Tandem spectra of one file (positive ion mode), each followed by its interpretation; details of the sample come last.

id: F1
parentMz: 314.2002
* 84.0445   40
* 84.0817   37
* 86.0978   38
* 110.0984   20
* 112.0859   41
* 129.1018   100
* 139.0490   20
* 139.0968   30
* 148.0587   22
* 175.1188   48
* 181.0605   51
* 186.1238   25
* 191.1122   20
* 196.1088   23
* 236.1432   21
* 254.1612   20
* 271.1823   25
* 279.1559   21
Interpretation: By mass alone: 84.0817 C5H10N+, 84.0445 C4H6NO+. Possible markers: 84.0817 (lysine or pipecolate immonium), 84.0445 (glutamate or glutamine fragment). Elutes at 235 s.

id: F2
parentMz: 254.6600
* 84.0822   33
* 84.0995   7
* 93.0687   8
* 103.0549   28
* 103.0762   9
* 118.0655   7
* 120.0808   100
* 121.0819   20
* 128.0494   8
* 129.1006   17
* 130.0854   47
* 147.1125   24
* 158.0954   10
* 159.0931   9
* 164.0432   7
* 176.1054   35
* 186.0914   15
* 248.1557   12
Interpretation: No confident match or formula. Elutes at 230 s.

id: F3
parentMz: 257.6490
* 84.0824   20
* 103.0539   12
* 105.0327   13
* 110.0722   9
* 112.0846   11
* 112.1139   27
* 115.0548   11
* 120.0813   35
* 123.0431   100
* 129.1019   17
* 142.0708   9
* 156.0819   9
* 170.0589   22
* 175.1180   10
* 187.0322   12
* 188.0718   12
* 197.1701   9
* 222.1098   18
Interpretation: Unassigned. Elutes at 239 s.

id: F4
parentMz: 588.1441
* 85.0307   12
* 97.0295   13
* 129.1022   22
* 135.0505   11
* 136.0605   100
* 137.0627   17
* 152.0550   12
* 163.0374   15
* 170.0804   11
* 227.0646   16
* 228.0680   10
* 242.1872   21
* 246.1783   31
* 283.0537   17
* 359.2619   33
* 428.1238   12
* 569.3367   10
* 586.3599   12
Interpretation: Best ion formula, uncertain: C20H27N7O12P+. Elutes at 229 s.
Peak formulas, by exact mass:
- 97.0295 C5H5O2+
- 136.0605 C4H10NO4+
- 152.0550 C4H10NO5+
Structure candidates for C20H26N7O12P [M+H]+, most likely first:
- 5% Nc1nc2c(ncn2C2OC(CO)C(OP(=O)(O)CCC3OC(n4ccc(=O)[nH]c4=O)C(O)C3O)C2O)c(=O)[nH]1
- 5% Nc1ncnc2c1ncn2C1OC(CO)C(O)C1OCP(=O)(O)OCC1OC(n2ccc(=O)[nH]c2=O)C(O)C1O
- 90% none of these

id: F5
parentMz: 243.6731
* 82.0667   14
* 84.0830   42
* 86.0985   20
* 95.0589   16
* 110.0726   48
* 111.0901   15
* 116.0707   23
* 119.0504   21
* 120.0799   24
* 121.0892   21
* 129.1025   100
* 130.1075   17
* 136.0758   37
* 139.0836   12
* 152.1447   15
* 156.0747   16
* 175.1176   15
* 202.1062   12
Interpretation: No annotation. Elutes at 232 s.

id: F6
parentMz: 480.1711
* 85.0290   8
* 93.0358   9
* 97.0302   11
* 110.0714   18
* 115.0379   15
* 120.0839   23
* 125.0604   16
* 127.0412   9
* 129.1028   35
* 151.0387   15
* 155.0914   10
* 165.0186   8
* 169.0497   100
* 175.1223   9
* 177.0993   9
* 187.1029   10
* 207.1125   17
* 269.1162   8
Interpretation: C19H30NO13+; most likely C19H26O13 as [M+NH4]+. No structure assigned. Elutes at 232 s.
Peak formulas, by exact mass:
- 85.0290 C4H5O2+
- 125.0604 C7H9O2+
- 151.0387 C8H7O3+
- 165.0186 C8H5O4+
- 169.0497 C8H9O4+
- 269.1162 C17H17O3+

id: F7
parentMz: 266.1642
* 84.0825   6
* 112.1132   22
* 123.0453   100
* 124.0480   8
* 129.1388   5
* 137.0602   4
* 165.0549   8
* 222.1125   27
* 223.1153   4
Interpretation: By mass alone: 129.1388 C7H17N2+, 112.1132 C7H14N+. Elutes at 240 s.

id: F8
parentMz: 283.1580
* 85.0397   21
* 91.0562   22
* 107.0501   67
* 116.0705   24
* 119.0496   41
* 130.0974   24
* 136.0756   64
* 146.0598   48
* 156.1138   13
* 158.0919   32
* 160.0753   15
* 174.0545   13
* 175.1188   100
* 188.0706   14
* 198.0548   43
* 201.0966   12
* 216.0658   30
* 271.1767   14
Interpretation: By mass alone: 107.0501 C7H7O+, 85.0397 C3H5N2O+. Elutes at 233 s.

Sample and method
Sample origin: Solanum tuberosum
Mass spectrometer: maXis Impact
Flesh color: Red
Treatment: Microwaved
Method: C18 reversed-phase, positive polarity, maXis Impact
Material: potato tuber
Strain: All Red
Title: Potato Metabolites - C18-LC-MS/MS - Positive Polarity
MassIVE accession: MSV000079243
